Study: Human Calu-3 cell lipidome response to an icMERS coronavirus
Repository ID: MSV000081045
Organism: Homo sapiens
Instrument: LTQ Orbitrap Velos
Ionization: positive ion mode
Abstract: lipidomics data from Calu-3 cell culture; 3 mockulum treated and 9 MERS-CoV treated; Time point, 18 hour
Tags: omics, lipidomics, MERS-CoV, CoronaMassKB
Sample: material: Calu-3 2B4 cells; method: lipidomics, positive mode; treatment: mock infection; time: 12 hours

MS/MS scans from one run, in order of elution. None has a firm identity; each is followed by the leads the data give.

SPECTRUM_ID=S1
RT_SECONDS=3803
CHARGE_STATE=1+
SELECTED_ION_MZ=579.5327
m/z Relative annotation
95.0853 32.3 C7H11+
96.0885 1.4
97.1010 14.4 C7H13+
99.0803 0.7
109.1011 25.0 C8H13+
110.1044 1.2
111.1167 7.7 C8H15+
123.1168 16.6 C9H15+
124.1201 1.0
125.1326 2.7 C9H17+
137.1326 8.3 C10H17+
139.1480 0.7
151.1483 3.5 C11H19+
165.1638 1.9 C12H21+
179.1795 1.1
221.2263 2.5 C16H29+
239.2371 13.3 C16H31O+
240.2405 1.3
249.2579 2.2 C18H33+
267.2685 7.6 C18H35O+
268.2726 0.9
579.5347 100.0 C37H71O4+ precursor
END
Ion formula probably C37H71O4+.

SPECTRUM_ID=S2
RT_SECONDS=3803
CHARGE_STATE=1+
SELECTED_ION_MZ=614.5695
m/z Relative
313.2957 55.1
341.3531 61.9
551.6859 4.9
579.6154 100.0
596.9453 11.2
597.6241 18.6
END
Ion formula probably C37H76NO5+. A better scan would help confirm this.

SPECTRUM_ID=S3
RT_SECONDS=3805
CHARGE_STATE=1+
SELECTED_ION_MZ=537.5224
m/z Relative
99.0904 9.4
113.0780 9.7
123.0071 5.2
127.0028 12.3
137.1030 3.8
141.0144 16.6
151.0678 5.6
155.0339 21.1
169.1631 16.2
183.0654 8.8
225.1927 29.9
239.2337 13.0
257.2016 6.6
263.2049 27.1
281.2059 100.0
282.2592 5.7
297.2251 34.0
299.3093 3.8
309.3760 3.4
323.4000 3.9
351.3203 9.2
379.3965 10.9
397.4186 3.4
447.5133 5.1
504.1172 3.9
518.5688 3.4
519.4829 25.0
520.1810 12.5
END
Ion formula probably C35H69O3+. This ion alone may not settle the call. Some main peaks are unassigned, so the spectrum may be mixed.
